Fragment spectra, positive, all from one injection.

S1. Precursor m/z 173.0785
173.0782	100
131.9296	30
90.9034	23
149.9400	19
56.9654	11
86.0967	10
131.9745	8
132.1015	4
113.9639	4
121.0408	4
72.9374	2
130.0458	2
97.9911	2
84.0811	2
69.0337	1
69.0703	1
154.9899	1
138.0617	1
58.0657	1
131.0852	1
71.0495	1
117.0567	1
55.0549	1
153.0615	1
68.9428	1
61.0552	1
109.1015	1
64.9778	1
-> No formula scored well. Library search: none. RT = 3686 s

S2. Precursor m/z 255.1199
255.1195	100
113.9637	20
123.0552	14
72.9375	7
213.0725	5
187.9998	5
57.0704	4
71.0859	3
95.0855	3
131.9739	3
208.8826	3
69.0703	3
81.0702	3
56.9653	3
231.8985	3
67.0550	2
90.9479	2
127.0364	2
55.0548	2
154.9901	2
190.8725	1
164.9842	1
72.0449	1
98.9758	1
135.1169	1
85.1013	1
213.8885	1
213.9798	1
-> Ion formula probably C11H20NaO5+. This spectrum alone may not be enough to confirm it. RT = 3690 s

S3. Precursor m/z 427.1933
427.1925	100	precursor
323.1452	17
213.0735	14	C8H14NaO5+
237.1093	13	C11H18NaO4+
195.0632	4	C8H12NaO4+
299.1071	3
130.0495	3
281.0994	3	C12H18NaO6+
204.1876	3	C15H24+•
119.1308	3
104.9727	3
92.9142	2
-> Ion C19H32NaO9+, likely [M+Na]+ of C19H32O9; structure open. Likely class: Carboxylic acids and derivatives. Estimated probability 0.95. RT = 3669 s.
Candidates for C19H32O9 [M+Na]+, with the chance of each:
  CC(O)CC(=O)OC(C)CC(=O)OC(C)CC(=O)OC(C)CC(=O)OC(C)C (in silico) 20%
  something else 80%

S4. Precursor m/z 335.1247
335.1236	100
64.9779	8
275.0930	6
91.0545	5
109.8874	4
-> Ion formula probably C17H15N6O2+. RT = 3664 s

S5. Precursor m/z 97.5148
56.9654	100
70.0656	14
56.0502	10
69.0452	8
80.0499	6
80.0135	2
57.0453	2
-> No formula scored well. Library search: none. RT = 3678 s

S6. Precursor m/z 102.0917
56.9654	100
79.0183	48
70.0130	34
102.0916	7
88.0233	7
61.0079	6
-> Ion formula probably C5H12NO+. This ion alone may not settle the call. Much of the strong signal is not assigned to this ion. RT = 3677 s

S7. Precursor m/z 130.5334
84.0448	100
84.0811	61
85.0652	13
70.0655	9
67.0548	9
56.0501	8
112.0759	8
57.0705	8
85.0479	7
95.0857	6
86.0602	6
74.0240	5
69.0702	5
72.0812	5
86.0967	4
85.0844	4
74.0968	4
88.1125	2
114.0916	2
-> No formula scored well. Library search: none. RT = 3666 s

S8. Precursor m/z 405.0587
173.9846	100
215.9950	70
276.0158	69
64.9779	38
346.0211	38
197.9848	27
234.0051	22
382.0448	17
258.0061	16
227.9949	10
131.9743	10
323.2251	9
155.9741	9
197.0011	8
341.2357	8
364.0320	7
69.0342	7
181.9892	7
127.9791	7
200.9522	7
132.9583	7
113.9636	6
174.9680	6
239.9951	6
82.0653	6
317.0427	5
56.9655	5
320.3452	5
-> Losses from the precursor: C5H7NO3 to 276.0158. Low-mass fragments fit 82.0653 C5H8N+. No formula scored well. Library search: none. RT = 3679 s

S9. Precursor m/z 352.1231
274.0912	100
121.0284	51	C7H5O2+
167.0335	23	C8H7O4+
197.0442	20
151.0387	18	C8H7O3+
179.0334	16	C9H7O4+
334.1128	15	C13H20NO9+ (H2O lost)
123.0440	13	C7H7O2+
60.0449	12	C2H6NO+
232.0811	12	C9H14NO6+
112.0393	11	C5H6NO2+
256.0797	11
138.0546	7	C7H8NO2+
96.0446	6	C5H6NO+
68.0498	6	C4H6N+
292.1007	6
72.0811	6	C4H10N+
196.0603	5
154.0496	5	C7H8NO3+
214.0706	5	C9H12NO5+
352.1205	5	precursor
110.0598	5	C6H8NO+
67.0548	4	C5H7+
95.0495	4	C6H7O+
125.0234	4	C6H5O3+
178.0503	4	C9H8NO3+
132.0442	4	C8H6NO+
311.1278	4
-> Ion C13H22NO10+, likely [M+H]+ of C13H21NO10; structure open. Likely class: Organooxygen compounds. Estimated probability 0.94. RT = 3666 s.
Candidates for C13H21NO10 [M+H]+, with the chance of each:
  N-Acetyl-9-O-acetylneuraminic acid, CC(=O)NC1C(O)CC(O)(C(=O)O)OC1C(O)C(O)COC(C)=O 28%
  CC(=O)NC1C(OC(C)=O)CC(O)(C(=O)O)OC1C(O)C(O)CO 12%
  7-O-Acetyl-N-acetylneuraminic acid, CC(=O)NC1C(O)CC(O)(C(=O)O)OC1C(OC(C)=O)C(O)CO 7%
  CC(=O)NC1C(O)CC(OC(C)=O)(C(=O)O)OC1C(O)C(O)CO 4%
  CC(=O)N(C(C)=O)C1C(O)CC(O)(C(=O)O)OC1C(O)C(O)CO 3%
  something else 46%

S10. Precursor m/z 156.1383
58.0658	100	C3H8N+ (C6H10O lost)
72.9376	36
113.9637	26
114.9659	21
156.1380	19	precursor
73.9381	16
90.9480	10
83.0495	8	C5H7O+ (C4H11N lost)
114.0663	8
132.9762	5
128.1069	4	C7H14NO+ (C2H4 lost)
91.9484	4
131.9741	3
56.9655	3
55.0548	3
110.0964	2
83.0733	2
115.9646	2
-> [M+H]+ of C9H17NO, probably Triacetonamine, CC1(C)CC(=O)CC(C)(C)N1. Estimated probability 0.88. RT = 3660 s.
Candidates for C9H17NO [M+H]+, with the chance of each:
  Triacetonamine, CC1(C)CC(=O)CC(C)(C)N1 88%
  something else 12%

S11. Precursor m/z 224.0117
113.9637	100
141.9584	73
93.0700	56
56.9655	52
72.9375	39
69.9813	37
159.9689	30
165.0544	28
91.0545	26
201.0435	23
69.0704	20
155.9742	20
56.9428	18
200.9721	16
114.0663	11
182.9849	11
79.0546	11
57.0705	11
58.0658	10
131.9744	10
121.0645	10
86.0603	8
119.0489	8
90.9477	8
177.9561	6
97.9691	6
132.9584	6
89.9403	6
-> Reads as iron adduct ion (FeC7H10N3O2+). Estimated probability 0.94. RT = 3684 s

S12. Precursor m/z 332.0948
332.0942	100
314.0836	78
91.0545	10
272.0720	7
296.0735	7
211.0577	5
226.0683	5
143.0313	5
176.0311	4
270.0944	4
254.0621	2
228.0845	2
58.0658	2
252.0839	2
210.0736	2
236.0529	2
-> Ion formula C11H19NNaO9+; adduct and structure open. RT = 3684 s

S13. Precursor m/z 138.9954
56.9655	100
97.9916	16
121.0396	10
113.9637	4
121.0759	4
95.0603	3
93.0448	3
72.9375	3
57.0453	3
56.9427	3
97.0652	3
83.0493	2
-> Reads as inorganic or metal-containing ion. Estimated probability 0.80. RT = 3662 s

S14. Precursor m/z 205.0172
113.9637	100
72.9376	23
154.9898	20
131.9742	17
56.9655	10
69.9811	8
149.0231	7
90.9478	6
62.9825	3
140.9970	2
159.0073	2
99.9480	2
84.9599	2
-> Reads as inorganic or metal-containing ion. Estimated probability 0.80. RT = 3663 s

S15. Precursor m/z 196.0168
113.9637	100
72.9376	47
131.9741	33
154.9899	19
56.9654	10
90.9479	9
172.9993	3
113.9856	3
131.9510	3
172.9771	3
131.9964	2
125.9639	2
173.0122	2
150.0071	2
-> Reads as inorganic or metal-containing ion. Estimated probability 0.80. RT = 3664 s

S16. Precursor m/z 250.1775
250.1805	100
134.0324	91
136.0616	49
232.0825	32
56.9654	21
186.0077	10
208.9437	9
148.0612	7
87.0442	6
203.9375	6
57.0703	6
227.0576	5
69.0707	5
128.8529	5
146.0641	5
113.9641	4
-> Low-mass fragments fit 136.0616 C5H6N5+, 87.0442 C4H7O2+, 57.0703 C4H9+. No formula scored well. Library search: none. RT = 3660 s

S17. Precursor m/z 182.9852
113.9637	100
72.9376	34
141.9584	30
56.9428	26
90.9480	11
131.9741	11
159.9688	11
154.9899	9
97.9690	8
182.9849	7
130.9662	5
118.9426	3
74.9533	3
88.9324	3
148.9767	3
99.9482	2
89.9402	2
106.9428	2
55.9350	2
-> Reads as inorganic or metal-containing ion. Estimated probability 0.80. RT = 3663 s

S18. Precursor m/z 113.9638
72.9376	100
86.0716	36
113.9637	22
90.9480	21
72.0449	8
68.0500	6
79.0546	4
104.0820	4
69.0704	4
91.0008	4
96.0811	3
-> Reads as iron adduct ion (FeC2H4NO+). Estimated probability 0.97. RT = 3691 s

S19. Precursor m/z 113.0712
70.0293	100	C3H4NO+ (C2H5N lost)
90.0011	86
96.0082	63
113.0710	44	precursor
83.0607	32	C4H7N2+ (CH2O lost)
70.0657	24	C4H8N+ (HNCO lost)
99.0063	24
69.0340	22	C4H5O+ (CH4N2 lost)
96.0447	20	C5H6NO+ (NH3 lost)
68.0501	17	C4H6N+ (CH3NO lost)
95.0607	15	C5H7N2+ (H2O lost)
72.9375	14
89.0022	9
95.0242	9
85.0765	9	C4H9N2+ (CO lost)
71.9406	8
80.9958	7
69.0452	6	C3H5N2+ (C2H4O lost)
101.0108	5
58.0658	5	C3H8N+ (C2HNO lost)
56.0502	3
90.9480	2
54.0345	2
56.9655	2
71.0496	2
-> Ion formula probably C5H9N2O+. Estimated probability 0.66. RT = 3688 s

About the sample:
Mass spectrometer: Q Exactive Plus
Method: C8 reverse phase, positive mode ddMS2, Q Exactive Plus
Run type: blank
Project: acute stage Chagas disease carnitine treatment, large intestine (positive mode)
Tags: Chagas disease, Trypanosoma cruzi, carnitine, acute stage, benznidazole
